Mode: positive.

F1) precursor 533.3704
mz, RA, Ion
181.158, 1.000, C12H21O+
153.129, 0.932, 
163.148, 0.751, C12H19+
171.139, 0.573, C10H19O2+
199.168, 0.523, C12H23O2+
164.152, 0.256, 
135.119, 0.214, C10H15+
182.164, 0.115, 
111.117, 0.101, C8H15+
93.073, 0.091, 
154.130, 0.084, 
121.106, 0.079, 
200.169, 0.054, 
69.072, 0.052, 
99.077, 0.048, 
79.055, 0.045, C6H7+
83.083, 0.045, 
172.144, 0.045, 
256.238, 0.041, 
165.148, 0.039, 
109.122, 0.035, 
97.069, 0.034, 
139.143, 0.034, 
183.168, 0.034, 
96.087, 0.033, 
166.100, 0.033, 
95.088, 0.032, 
107.090, 0.030, 
ID: Tentatively CCCCCCCCCC(CC(=O)OC(CCCCCCC)CC(=O)O)OC1OC(C)C(O)C(O)C1O or a related isomer (C28H52O9, [M+H]+). Class: Fatty Acyls. Eluted at 348 s.
Ranked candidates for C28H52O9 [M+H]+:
  CCCCCCCCCC(CC(=O)OC(CCCCCCC)CC(=O)O)OC1OC(C)C(O)C(O)C1O, p=0.26
  CCCCCCCCCC(CC(=O)O)OC(=O)CC(CCCCCCC)OC1OC(C)C(O)C(O)C1O, p=0.18
  something else, p=0.56

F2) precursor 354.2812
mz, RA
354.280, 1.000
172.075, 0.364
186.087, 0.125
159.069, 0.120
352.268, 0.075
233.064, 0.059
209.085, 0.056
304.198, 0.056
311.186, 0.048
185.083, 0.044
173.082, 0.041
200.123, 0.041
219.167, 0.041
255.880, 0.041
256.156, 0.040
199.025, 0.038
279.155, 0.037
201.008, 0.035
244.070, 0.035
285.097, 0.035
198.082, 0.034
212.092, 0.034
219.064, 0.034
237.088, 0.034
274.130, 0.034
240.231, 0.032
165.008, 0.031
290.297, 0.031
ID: Ion formula probably C24H36NO+. This scan alone may not settle the call. Eluted at 350 s.

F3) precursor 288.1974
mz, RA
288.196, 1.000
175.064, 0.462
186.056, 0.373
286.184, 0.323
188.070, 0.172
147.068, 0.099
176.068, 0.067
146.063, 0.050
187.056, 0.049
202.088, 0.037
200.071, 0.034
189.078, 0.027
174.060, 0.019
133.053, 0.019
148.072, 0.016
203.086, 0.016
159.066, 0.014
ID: Likely calcium adduct ion: CaC17H30N+. Eluted at 353 s.

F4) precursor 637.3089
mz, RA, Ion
581.244, 1.000, C29H43O8P2+ (loss of C4H8)
337.024, 0.559, 
525.180, 0.529, C25H35O8P2+ (loss of C8H16)
393.084, 0.409, C15H23O8P2+
582.247, 0.329, 
637.299, 0.210, precursor
239.041, 0.132, 
338.032, 0.100, 
526.178, 0.099, 
583.236, 0.099, 
413.051, 0.062, C17H19O8P2+
469.109, 0.056, 
527.186, 0.054, 
147.118, 0.052, C11H15+
470.128, 0.047, 
227.041, 0.046, 
151.014, 0.044, C4H8O4P+
309.019, 0.042, 
297.113, 0.038, 
434.104, 0.037, 
240.043, 0.036, 
319.197, 0.036, 
146.112, 0.034, 
175.014, 0.034, 
301.104, 0.033, 
331.012, 0.033, 
411.097, 0.033, 
395.113, 0.032, 
ID: Ion formula probably C33H51O8P2+. Eluted at 374 s.
Ranked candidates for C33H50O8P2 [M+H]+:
  CC(C)(C)c1ccc(OP2(=O)OCC3(CO2)COP(=O)(Oc2ccc(C(C)(C)C)cc2C(C)(C)C)OC3)c(C(C)(C)C)c1, p=0.47
  something else, p=0.53

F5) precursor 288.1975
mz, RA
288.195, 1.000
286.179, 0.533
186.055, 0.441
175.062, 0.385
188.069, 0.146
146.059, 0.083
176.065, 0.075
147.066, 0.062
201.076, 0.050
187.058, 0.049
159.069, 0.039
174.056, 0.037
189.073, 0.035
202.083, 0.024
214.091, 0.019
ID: Likely calcium adduct ion: CaC17H30N+. Eluted at 376 s.

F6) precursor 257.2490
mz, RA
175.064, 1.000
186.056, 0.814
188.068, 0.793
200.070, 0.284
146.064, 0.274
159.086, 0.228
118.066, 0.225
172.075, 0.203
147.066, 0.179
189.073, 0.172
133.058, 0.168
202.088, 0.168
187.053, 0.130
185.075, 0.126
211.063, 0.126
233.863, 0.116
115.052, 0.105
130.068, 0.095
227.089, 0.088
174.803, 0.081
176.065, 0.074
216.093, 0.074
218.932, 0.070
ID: Ion formula probably C16H33O2+. This scan alone may not settle the call. Much of the strong signal is not assigned to this ion. Eluted at 385 s.

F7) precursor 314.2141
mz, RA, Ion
314.211, 1.000, 
175.063, 0.557, 
186.053, 0.234, C11H8NO2+ (loss of C9H20)
188.071, 0.225, C11H10NO2+ (loss of C9H18)
176.061, 0.155, 
199.061, 0.111, 
146.068, 0.109, 
174.056, 0.102, C10H8NO2+ (loss of C10H20)
189.082, 0.088, 
184.084, 0.082, 
182.066, 0.064, 
162.050, 0.062, 
200.070, 0.061, C12H10NO2+ (loss of C8H18)
212.106, 0.059, C14H14NO+ (loss of C6H14O)
181.894, 0.055, 
226.082, 0.055, 
159.062, 0.054, 
172.075, 0.054, C11H10NO+ (loss of C9H18O)
224.102, 0.052, 
272.171, 0.052, 
190.082, 0.050, 
276.001, 0.050, 
142.073, 0.048, 
148.115, 0.048, 
296.203, 0.048, C20H26NO+ (loss of H2O)
216.112, 0.046, 
259.185, 0.046, 
286.185, 0.046, 
ID: Likely formula C20H27NO2 ([M+H]+, ion C20H28NO2+). Class: Quinolines and derivatives. Eluted at 385 s.
Ranked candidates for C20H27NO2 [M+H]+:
  1-methoxy-3-methyl-2-[(E)-non-2-enyl]quinolin-4-one, CCCCCCC=CCc1c(C)c(=O)c2ccccc2n1OC, p=0.15
  1-hydroxy-2-[(Z)-undec-4-enyl]quinolin-4-one, CCCCCCC=CCCCc1cc(=O)c2ccccc2n1O, p=0.11
  something else, p=0.74

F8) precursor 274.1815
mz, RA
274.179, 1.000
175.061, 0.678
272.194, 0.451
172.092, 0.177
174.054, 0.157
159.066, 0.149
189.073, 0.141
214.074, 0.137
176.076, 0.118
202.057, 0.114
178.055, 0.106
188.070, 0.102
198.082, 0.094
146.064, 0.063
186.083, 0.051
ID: Composition C17H24NO2+; not identified further. This scan alone may not settle the call. Eluted at 389 s.

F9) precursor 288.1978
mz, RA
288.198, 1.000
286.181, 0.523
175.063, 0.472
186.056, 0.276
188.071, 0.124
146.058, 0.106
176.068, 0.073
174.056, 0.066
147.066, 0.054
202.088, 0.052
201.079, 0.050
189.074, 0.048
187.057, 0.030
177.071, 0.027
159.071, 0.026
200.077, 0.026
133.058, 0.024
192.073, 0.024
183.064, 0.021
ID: Likely calcium adduct ion: CaC17H30N+. Eluted at 397 s.

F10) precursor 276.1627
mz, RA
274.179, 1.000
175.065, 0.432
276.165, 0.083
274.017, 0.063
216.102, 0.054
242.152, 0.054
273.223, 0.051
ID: Ion formula probably C16H22NO3+. This scan alone may not settle the call. Much of the strong signal is not assigned to this ion. Eluted at 406 s.

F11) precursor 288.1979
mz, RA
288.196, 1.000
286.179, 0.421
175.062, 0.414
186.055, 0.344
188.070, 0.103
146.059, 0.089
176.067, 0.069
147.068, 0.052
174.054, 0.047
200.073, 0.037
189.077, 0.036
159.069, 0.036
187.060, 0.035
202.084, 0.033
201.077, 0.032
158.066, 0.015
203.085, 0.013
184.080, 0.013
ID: Likely calcium adduct ion: CaC17H30N+. Eluted at 420 s.

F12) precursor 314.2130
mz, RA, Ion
314.210, 1.000, precursor
175.063, 0.312, 
188.072, 0.281, C11H10NO2+ (loss of C9H18)
146.060, 0.091, C9H8NO+ (loss of C11H20O)
174.058, 0.066, 
186.052, 0.056, 
312.190, 0.052, 
147.066, 0.049, 
158.061, 0.042, C10H8NO+ (loss of C10H20O)
202.084, 0.037, C12H12NO2+ (loss of C8H16)
242.112, 0.037, 
201.081, 0.032, 
177.069, 0.031, 
227.743, 0.031, 
170.067, 0.029, 
298.214, 0.029, 
241.112, 0.028, 
284.162, 0.028, C18H22NO2+ (loss of C2H6)
159.070, 0.027, 
198.100, 0.026, 
150.061, 0.025, 
212.129, 0.025, 
266.147, 0.025, 
176.066, 0.024, 
312.323, 0.024, 
183.065, 0.024, 
144.086, 0.022, 
172.067, 0.022, 
ID: Likely formula C20H27NO2 ([M+H]+, ion C20H28NO2+). Class: Quinolines and derivatives. Eluted at 428 s.
Ranked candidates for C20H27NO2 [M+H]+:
  1-hydroxy-2-[(Z)-undec-4-enyl]quinolin-4-one, CCCCCCC=CCCCc1cc(=O)c2ccccc2n1O, p=0.20
  something else, p=0.80

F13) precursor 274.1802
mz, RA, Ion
175.065, 1.000, 
272.202, 0.998, 
274.179, 0.862, precursor
159.069, 0.407, 
188.068, 0.301, 
172.078, 0.247, 
202.085, 0.157, C12H12NO2+ (loss of C5H12)
176.071, 0.149, C10H10NO2+ (loss of C7H14)
200.070, 0.120, 
148.072, 0.093, 
162.050, 0.090, 
216.093, 0.088, 
187.080, 0.082, 
212.017, 0.080, 
93.056, 0.077, 
186.063, 0.072, 
215.138, 0.072, 
184.075, 0.066, 
161.045, 0.061, 
199.070, 0.059, 
146.059, 0.056, C9H8NO+ (loss of C8H16O)
147.066, 0.056, 
173.076, 0.053, 
185.079, 0.051, 
154.072, 0.048, 
ID: Ion formula probably C17H24NO2+. This scan alone may not settle the call. Eluted at 431 s.
Ranked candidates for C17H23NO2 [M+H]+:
  1-hydroxy-2-octylquinolin-4-one, CCCCCCCCc1cc(=O)c2ccccc2n1O, p=0.07
  3-hydroxy-2-octyl-1H-quinolin-4-one, CCCCCCCCc1nc2ccccc2c(O)c1O (in silico), p=0.06
  4-hydroxy-3-octyl-1H-quinolin-2-one, CCCCCCCCc1c(O)c2ccccc2[nH]c1=O, p=0.03
  2-heptyl-1-methoxy-4(1H)-quinolinone, CCCCCCCc1cc(=O)c2ccccc2n1OC, p=0.03
  something else, p=0.81

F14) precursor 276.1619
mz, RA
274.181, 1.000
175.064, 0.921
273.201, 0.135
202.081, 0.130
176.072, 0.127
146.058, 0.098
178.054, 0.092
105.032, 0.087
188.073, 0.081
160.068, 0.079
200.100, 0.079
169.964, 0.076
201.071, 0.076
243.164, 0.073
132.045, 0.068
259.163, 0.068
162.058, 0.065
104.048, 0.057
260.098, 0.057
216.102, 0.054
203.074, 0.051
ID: Ion formula probably C16H22NO3+. This scan alone may not settle the call. Eluted at 435 s.

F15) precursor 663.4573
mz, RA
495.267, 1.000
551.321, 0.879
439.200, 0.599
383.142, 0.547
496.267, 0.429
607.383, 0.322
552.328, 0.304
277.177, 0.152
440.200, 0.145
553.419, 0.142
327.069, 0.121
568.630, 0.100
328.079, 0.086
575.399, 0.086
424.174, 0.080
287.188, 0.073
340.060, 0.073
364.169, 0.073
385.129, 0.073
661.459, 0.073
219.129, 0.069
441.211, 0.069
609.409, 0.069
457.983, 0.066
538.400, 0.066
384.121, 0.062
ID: [M+H]+ of C42H63O4P, probably Tris(2,4-di-tert-butylphenyl)phosphate, CC(C)(C)c1ccc(OP(=O)(Oc2ccc(C(C)(C)C)cc2C(C)(C)C)Oc2ccc(C(C)(C)C)cc2C(C)(C)C)c(C(C)(C)C)c1. Much of the strong signal is not assigned to this ion. Eluted at 440 s.

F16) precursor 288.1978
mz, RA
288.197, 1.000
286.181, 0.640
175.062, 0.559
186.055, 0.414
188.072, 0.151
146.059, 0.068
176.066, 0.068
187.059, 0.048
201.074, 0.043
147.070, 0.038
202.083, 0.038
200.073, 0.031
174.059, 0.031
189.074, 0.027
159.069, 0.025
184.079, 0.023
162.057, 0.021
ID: Likely calcium adduct ion: CaC17H30N+. Eluted at 441 s.

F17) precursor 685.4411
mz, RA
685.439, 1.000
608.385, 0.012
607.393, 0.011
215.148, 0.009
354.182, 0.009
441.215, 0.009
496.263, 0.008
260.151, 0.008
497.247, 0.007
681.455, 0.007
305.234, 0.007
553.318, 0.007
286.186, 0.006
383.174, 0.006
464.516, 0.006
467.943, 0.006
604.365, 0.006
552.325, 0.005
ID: Ion formula probably C42H63NaO4P+. Another ion of the same compound would help confirm this. Eluted at 445 s.

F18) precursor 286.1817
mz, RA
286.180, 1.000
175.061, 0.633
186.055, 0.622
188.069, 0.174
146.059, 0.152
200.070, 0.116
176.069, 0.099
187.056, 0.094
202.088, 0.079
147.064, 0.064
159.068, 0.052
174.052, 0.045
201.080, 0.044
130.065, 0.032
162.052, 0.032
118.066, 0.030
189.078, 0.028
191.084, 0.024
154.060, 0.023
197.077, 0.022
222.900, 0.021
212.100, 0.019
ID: Likely calcium adduct ion: CaC15H29NNa+. Eluted at 449 s.

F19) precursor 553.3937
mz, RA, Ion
313.179, 1.000, C15H30NaO3S+
314.179, 0.147, 
263.193, 0.082, 
550.622, 0.072, 
315.174, 0.042, 
ID: Likely formula C30H58O5S ([M+Na]+, ion C30H58NaO5S+). Eluted at 462 s.
Ranked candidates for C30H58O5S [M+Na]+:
  Didodecyl 3,3'-sulphinylbispropionate, CCCCCCCCCCCCOC(=O)CC[S+]([O-])CCC(=O)OCCCCCCCCCCCC, p=0.37
  something else, p=0.63

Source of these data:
Organism: Pseudomonas aeruginosa
Mass spectrometer: microTOF LC
Study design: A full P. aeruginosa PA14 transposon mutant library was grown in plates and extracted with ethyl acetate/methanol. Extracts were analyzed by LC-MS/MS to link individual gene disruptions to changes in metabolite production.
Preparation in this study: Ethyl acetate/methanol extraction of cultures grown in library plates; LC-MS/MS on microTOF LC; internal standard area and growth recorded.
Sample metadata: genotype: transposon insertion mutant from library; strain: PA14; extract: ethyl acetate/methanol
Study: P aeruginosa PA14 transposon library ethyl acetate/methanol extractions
Keywords: proteomics
MassIVE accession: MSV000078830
